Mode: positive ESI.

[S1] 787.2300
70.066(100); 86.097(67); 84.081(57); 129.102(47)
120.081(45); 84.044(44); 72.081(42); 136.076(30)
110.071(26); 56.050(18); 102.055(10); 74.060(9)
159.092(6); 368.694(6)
Fragments with one fitting formula: 136.076 C8H10NO+, 129.102 C6H13N2O+, 120.081 C8H10N+, 110.071 C5H8N3+, 102.055 C4H8NO2+, 86.097 C5H12N+, 84.081 C5H10N+, 84.044 C4H6NO+, 74.060 C3H8NO+, 72.081 C4H10N+, 70.066 C4H8N+, 56.050 C3H6N+. Possible markers: 136.076 (tyrosine immonium), 120.081 (phenylalanine immonium), 110.071 (histidine immonium). Observed at 4.3 min.

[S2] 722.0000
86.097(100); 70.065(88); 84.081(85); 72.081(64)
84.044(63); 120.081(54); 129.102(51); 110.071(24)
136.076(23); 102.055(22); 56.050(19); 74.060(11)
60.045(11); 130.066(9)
Fragments with one fitting formula: 136.076 C8H10NO+, 130.066 C9H8N+, 129.102 C6H13N2O+, 120.081 C8H10N+, 110.071 C5H8N3+, 102.055 C4H8NO2+, 86.097 C5H12N+, 84.081 C5H10N+, 84.044 C4H6NO+, 74.060 C3H8NO+, 72.081 C4H10N+, 70.065 C4H8N+, 60.045 C2H6NO+, 56.050 C3H6N+. Possible markers: 136.076 (tyrosine immonium), 120.081 (phenylalanine immonium), 110.071 (histidine immonium). Observed at 4.4 min.

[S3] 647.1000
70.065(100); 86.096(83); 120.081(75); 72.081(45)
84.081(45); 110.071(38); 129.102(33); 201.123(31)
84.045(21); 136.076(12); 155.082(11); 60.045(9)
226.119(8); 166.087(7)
Fragments with one fitting formula: 136.076 C8H10NO+, 129.102 C6H13N2O+, 120.081 C8H10N+, 110.071 C5H8N3+, 86.096 C5H12N+, 84.081 C5H10N+, 84.045 C4H6NO+, 72.081 C4H10N+, 70.065 C4H8N+, 60.045 C2H6NO+. Possible markers: 120.081 (phenylalanine immonium), 110.071 (histidine immonium), 86.096 (leucine or isoleucine immonium). Observed at 4.4 min.

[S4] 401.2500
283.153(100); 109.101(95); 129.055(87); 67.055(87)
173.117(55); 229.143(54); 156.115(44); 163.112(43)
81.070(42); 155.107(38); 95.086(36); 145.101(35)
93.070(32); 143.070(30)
Fragments with one fitting formula: 173.117 C9H17O3+, 163.112 C11H15O+, 155.107 C9H15O2+, 145.101 C11H13+, 143.070 C7H11O3+, 129.055 C6H9O3+, 109.101 C8H13+, 95.086 C7H11+, 93.070 C7H9+, 81.070 C6H9+, 67.055 C5H7+. Ranked ion formulas (unconfirmed): C19H38NaO7+, score 0.14. Observed at 4.4 min.

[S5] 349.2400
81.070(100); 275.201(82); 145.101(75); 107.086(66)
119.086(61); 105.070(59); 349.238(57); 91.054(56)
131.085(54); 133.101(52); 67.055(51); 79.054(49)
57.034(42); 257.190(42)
Fragments with one fitting formula: 145.101 C11H13+, 133.101 C10H13+, 131.085 C10H11+, 119.086 C9H11+, 107.086 C8H11+, 105.070 C8H9+, 91.054 C7H7+, 81.070 C6H9+, 79.054 C6H7+, 67.055 C5H7+, 57.034 C3H5O+. Possible markers: 91.054 (benzyl or tropylium). Observed at 4.7 min.

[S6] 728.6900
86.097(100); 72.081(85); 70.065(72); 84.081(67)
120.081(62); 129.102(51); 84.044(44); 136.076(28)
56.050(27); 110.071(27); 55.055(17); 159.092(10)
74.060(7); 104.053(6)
Fragments with one fitting formula: 136.076 C8H10NO+, 120.081 C8H10N+, 86.097 C5H12N+, 84.081 C5H10N+, 84.044 C4H6NO+, 74.060 C3H8NO+, 72.081 C4H10N+, 70.065 C4H8N+, 56.050 C3H6N+, 55.055 C4H7+. Possible markers: 136.076 (tyrosine immonium), 120.081 (phenylalanine immonium), 86.097 (leucine or isoleucine immonium). Ranked ion formulas (unconfirmed): C48H90NO3+, score 0.87. Observed at 4.9 min.

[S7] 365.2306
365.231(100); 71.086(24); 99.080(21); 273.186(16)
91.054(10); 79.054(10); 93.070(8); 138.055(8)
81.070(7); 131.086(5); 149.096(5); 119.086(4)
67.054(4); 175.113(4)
Fragments with one fitting formula: 149.096 C10H13O+, 138.055 C7H8NO2+, 131.086 C10H11+, 119.086 C9H11+, 99.080 C6H11O+, 93.070 C7H9+, 91.054 C7H7+, 81.070 C6H9+, 79.054 C6H7+, 71.086 C5H11+, 67.054 C5H7+. Possible markers: 91.054 (benzyl or tropylium). Ranked ion formulas (unconfirmed): C21H33O5+, score 0.15. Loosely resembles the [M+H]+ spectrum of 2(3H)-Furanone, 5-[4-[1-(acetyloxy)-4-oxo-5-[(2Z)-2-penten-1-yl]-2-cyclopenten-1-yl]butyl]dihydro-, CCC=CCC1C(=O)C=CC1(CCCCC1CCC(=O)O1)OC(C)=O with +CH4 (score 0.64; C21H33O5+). Observed at 4.9 min.

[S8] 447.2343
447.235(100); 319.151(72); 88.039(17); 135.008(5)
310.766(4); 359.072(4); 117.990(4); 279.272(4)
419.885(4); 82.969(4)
Ion formula probably C23H36NaO7+. Confidence 0.81. Observed at 4.9 min.
Assigned peaks: 319.151 C16H24NaO5+ | 447.235 C23H36NaO7+ (precursor)

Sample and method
Source: Mus musculus
Instrument: Q Exactive
Method: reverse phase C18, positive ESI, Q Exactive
Material: ileum
Extract: methanol-water (1:1)
Project: ABX 3D Mouse Plates 1-16
MassIVE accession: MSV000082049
